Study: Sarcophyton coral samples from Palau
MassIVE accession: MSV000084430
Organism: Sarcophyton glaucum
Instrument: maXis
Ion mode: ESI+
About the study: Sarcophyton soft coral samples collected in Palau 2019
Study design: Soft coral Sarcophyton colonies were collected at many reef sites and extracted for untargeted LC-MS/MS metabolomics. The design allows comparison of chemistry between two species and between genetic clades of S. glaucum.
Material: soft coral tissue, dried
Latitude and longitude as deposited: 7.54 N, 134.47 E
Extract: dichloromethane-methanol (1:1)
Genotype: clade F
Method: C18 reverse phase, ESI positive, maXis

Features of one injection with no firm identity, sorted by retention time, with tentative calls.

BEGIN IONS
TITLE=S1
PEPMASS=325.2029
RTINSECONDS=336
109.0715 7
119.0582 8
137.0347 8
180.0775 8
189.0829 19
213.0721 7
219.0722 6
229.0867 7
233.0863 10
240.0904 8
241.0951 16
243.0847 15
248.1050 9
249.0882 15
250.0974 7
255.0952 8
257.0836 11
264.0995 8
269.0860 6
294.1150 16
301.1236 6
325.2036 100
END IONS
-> Unassigned.

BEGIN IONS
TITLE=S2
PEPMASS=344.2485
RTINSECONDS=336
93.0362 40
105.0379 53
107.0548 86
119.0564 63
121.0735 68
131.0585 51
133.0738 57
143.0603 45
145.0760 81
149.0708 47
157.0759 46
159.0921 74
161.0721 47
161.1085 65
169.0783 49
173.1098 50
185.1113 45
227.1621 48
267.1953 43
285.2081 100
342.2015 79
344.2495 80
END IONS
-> Fragments with one fitting formula: 143.0603 C9H7N2+.

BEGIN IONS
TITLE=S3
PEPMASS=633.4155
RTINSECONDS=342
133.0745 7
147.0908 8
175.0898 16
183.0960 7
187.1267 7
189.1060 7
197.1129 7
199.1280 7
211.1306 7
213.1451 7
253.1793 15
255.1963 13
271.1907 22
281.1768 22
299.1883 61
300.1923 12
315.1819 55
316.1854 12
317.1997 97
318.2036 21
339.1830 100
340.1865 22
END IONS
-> Ion formula C40H57O6+; adduct and structure open. This ion alone may not settle the call.
